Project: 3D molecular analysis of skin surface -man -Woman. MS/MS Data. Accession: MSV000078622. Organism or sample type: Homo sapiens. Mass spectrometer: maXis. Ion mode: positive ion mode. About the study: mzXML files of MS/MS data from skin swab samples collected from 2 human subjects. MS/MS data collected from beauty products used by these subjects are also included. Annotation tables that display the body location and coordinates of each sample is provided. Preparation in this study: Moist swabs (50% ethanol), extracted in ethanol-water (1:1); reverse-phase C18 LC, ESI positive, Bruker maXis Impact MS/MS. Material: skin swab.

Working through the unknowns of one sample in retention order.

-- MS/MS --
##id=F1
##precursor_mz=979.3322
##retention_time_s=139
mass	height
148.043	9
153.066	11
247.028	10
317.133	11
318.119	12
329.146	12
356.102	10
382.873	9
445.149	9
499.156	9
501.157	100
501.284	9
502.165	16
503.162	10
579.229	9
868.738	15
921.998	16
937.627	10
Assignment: Ion C40H60NaO26+, likely [2M+Na]+ of C20H30O13; structure open. Another ion of the same compound would help confirm this. (p = 0.71).
Assigned peaks: 329.146 = C12H25O10+ | 247.028 = C5H11O11+

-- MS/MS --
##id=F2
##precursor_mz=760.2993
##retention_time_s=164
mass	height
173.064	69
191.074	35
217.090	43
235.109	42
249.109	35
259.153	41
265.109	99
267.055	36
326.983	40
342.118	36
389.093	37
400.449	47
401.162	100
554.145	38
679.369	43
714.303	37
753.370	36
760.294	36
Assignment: Ion formula probably C34H50NO18+. (p = 0.89).
Assigned peaks: 760.294 = C34H50NO18+ (precursor) | 714.303 = C33H48NO16+ loss of CH2O2 | 554.145 = C24H28NO14+ | 342.118 = C15H20NO8+ | 326.983 = C8H7O14+ | 265.109 = C14H17O5+ | 259.153 = C13H23O5+

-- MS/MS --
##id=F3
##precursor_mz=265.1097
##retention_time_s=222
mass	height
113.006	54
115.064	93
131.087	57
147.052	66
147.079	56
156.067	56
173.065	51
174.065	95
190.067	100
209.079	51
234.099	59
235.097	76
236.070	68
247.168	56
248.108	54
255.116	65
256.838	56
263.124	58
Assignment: Ion formula probably C14H17O5+. This scan alone may not settle the call. Some main peaks are unassigned, so the spectrum may be mixed.
